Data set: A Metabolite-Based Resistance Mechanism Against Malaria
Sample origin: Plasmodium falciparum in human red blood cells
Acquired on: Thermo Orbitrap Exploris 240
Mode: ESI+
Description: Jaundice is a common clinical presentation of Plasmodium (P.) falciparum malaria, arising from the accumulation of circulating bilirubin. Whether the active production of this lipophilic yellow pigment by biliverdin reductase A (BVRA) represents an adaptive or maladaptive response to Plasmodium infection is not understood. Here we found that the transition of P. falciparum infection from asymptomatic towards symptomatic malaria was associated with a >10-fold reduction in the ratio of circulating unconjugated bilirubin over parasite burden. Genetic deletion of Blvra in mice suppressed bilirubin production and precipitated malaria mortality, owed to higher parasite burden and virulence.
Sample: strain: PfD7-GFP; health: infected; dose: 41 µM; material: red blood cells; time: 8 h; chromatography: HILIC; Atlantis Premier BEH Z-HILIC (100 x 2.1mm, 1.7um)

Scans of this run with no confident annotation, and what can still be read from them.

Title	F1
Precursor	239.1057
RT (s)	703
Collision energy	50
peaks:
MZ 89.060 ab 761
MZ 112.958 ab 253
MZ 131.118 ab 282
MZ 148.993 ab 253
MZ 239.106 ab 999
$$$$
Tentatively 4-(2-Hydroxyethyl)-1-piperazineethanesulfonic acid, O=S(=O)(O)CCN1CCN(CCO)CC1 (C8H18N2O4S, [M+H]+). This scan alone may not settle the call. Estimated probability 0.51. The spectrum may be mixed.
Peaks: m/z 89.060 C4H9O2+ (C4H10N2O2S lost); m/z 131.118 C6H15N2O+ (C2H4O3S lost); m/z 239.106 precursor
Candidates for C8H18N2O4S [M+H]+, with the chance of each: 4-(2-Hydroxyethyl)-1-piperazineethanesulfonic acid, O=S(=O)(O)CCN1CCN(CCO)CC1 0.51; not listed 0.49

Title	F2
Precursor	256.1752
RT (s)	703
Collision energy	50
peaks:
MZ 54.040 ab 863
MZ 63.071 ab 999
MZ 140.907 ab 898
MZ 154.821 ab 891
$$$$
Tentative composition C10H26NO6+. This ion alone may not settle the call. Much of the strong signal is not assigned to this ion.

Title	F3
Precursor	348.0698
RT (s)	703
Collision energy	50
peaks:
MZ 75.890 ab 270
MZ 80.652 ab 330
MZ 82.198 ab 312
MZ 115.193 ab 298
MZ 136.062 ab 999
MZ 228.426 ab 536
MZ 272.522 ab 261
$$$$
Ion formula C10H15N5O7P+; adduct and structure open. This scan alone may not settle the call. Much of the strong signal is not assigned to this ion.

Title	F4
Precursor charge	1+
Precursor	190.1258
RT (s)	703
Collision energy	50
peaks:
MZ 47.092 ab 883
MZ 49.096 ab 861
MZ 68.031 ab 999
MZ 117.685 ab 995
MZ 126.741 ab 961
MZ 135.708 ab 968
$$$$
Ion formula C9H20NOS+; adduct and structure open. This scan alone may not settle the call. Much of the strong signal is not assigned to this ion.

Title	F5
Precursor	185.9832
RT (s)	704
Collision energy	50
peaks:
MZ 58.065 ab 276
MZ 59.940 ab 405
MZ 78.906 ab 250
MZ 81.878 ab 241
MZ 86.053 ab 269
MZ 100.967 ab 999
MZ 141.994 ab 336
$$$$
Likely inorganic or metal-containing ion. Estimated probability 0.80.

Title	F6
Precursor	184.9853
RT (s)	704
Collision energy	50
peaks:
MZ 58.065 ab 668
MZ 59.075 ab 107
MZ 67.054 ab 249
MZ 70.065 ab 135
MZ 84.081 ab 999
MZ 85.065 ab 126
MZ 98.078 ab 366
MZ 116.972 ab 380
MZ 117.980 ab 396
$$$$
Likely inorganic or metal-containing ion. This scan alone may not settle the call. Estimated probability 0.78. The spectrum may be mixed.

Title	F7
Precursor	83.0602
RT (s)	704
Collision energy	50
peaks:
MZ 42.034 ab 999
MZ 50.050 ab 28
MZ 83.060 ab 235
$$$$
Ion formula C4H7N2+; adduct and structure open. This scan alone may not settle the call. Estimated probability 0.98.
Peaks: m/z 42.034 C2H4N+ (C2H3N lost); m/z 83.060 precursor

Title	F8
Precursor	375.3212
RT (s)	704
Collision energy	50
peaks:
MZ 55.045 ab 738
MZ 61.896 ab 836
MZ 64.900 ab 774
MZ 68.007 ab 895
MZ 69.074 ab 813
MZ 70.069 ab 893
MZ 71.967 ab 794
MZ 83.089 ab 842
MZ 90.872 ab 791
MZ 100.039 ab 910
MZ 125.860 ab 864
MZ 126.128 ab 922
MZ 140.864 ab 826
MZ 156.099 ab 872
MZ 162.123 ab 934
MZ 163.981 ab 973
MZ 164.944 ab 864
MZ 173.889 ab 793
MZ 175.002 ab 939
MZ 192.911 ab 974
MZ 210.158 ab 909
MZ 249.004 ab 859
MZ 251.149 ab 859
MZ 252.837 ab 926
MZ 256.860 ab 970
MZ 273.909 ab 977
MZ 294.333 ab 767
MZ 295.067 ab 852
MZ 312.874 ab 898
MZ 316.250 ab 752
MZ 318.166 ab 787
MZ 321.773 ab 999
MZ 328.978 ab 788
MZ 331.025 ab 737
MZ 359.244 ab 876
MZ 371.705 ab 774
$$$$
Tentative composition C20H43N2O4+. This scan alone may not settle the call. Much of the strong signal is not assigned to this ion.

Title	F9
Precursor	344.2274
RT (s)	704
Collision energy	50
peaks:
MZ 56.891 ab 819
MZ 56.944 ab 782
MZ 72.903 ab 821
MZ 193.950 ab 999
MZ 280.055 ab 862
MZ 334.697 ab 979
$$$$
Tentative composition C14H34NO8+. This scan alone may not settle the call. Much of the strong signal is not assigned to this ion.

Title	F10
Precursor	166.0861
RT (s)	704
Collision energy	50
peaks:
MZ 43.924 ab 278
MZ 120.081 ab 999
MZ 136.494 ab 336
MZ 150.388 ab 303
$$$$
C9H12NO2+; most likely C9H11NO2 as [M+H]+. No structure assigned. This scan alone may not settle the call. Estimated probability 0.80.
Peaks: m/z 120.081 C8H10N+ (CH2O2 lost)
Candidates for C9H11NO2 [M+H]+, with the chance of each: Phenylalanine, NC(Cc1ccccc1)C(=O)O 0.13; not listed 0.87

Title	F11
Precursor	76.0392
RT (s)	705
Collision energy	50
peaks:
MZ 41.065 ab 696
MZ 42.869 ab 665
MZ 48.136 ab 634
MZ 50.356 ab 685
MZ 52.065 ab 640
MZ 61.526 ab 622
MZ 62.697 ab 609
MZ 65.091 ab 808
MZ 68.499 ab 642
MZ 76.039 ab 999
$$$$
Tentative composition C2H6NO2+. Much of the strong signal is not assigned to this ion.

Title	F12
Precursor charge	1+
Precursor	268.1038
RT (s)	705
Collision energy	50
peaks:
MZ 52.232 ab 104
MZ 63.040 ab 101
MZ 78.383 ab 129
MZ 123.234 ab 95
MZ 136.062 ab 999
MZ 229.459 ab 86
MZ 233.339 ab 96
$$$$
C10H14N5O4+; most likely C10H13N5O4 as [M+H]+. No structure assigned. This scan alone may not settle the call. Estimated probability 0.73.
Peaks: m/z 136.062 C5H6N5+ (C5H8O4 lost)
Candidates for C10H13N5O4 [M+H]+, with the chance of each: Adenosine, Nc1ncnc2c1ncn2C1OC(CO)C(O)C1O 0.32; 2-(hydroxymethyl)-5-(2-imino-1H-purin-9-yl)oxolane-3,4-diol, N=c1nc2c(c[nH]1)ncn2C1OC(CO)C(O)C1O 0.03; 2-(6-aminopurin-9-yl)oxane-3,4,5-triol, Nc1ncnc2c1ncn2C1OCC(O)C(O)C1O 0.03; not listed 0.62

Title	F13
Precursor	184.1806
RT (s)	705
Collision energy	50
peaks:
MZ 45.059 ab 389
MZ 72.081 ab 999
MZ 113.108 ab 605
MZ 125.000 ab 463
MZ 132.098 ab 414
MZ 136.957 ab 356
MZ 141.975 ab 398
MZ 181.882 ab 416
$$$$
Ion formula C10H22N3+; adduct and structure open. This scan alone may not settle the call. Much of the strong signal is not assigned to this ion.

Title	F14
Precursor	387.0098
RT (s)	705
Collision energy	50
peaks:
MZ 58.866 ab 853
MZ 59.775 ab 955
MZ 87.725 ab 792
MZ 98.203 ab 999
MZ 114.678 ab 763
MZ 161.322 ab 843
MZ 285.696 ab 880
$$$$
Ion formula C10H13KN4O8P+; adduct and structure open. This ion alone may not settle the call. Much of the strong signal is not assigned to this ion.

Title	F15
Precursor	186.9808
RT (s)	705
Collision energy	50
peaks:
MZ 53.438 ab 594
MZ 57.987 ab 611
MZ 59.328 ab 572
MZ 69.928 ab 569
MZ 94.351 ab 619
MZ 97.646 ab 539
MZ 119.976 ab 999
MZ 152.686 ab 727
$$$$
Likely inorganic or metal-containing ion. This scan alone may not settle the call. Estimated probability 0.78.
